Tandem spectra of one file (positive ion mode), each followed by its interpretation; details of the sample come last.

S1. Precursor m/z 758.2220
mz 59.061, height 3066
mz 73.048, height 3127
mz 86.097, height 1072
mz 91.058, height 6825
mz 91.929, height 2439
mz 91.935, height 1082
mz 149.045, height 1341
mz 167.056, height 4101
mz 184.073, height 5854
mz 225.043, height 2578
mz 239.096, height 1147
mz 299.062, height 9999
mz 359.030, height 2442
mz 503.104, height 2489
Fragments with one fitting formula: 86.097 C5H12N+, 59.061 C2H7N2+. No confident formula. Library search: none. It comes off at 3.4 min.

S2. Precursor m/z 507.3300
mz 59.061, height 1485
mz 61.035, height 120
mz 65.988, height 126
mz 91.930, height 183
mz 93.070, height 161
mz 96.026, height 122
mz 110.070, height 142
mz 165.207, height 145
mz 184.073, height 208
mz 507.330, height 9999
The ion is C27H48NaO7+. Another ion of the same compound would help confirm this. It comes off at 3.4 min.

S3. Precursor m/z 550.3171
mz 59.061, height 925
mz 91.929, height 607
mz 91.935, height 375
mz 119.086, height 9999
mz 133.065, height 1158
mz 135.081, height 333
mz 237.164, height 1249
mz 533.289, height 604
Fragments with one fitting formula: 119.086 C9H11+, 59.061 C2H7N2+. No confident formula. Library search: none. It comes off at 3.4 min.

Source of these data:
Source: Homo sapiens
Mass spectrometer: Q-Exactive
Preparation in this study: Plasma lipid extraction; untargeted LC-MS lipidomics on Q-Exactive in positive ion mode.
Method: positive mode LC-MS, Q-Exactive
Material: plasma
Clinical group: early-stage lung cancer
Title: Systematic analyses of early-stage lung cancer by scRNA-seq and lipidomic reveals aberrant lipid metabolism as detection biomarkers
